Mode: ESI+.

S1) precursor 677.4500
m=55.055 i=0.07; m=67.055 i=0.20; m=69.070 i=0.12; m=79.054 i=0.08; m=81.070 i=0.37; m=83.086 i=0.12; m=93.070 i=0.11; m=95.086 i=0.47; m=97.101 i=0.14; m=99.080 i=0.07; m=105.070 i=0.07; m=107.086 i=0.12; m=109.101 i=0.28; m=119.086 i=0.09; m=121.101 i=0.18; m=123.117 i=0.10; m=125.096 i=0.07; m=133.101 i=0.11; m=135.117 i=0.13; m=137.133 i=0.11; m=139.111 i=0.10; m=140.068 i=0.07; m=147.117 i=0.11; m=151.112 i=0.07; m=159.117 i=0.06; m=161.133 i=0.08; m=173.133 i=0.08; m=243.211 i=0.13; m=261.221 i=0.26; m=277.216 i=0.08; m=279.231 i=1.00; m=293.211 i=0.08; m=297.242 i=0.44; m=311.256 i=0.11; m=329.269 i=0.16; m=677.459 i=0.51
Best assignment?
Fragments with one fitting formula: 173.133 C13H17+, 161.133 C12H17+, 159.117 C12H15+, 147.117 C11H15+, 137.133 C10H17+, 135.117 C10H15+, 123.117 C9H15+, 119.086 C9H11+, 109.101 C8H13+, 107.086 C8H11+, 105.070 C8H9+, 97.101 C7H13+, 95.086 C7H11+, 93.070 C7H9+, 83.086 C6H11+, 81.070 C6H9+, 79.054 C6H7+, 69.070 C5H9+, 67.055 C5H7+, 55.055 C4H7+. Candidate ion formulas, none certain: C35H65O12+ 0.26. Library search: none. Retention time: 5.2 min.

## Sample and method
Source: Mus musculus
Acquired on: Q Exactive
Preparation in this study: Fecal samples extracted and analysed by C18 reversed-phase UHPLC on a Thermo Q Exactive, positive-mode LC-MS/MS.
Sample: method: C18 RP UHPLC, Q Exactive, positive mode; strain: C57BL/6N; treatment: sleep disruption; latitude and longitude as deposited: 42.06 N, 87.67 W; material: feces; medium: regular chow diet; time: before sleep disruption
Dataset: ONR MouseStudy
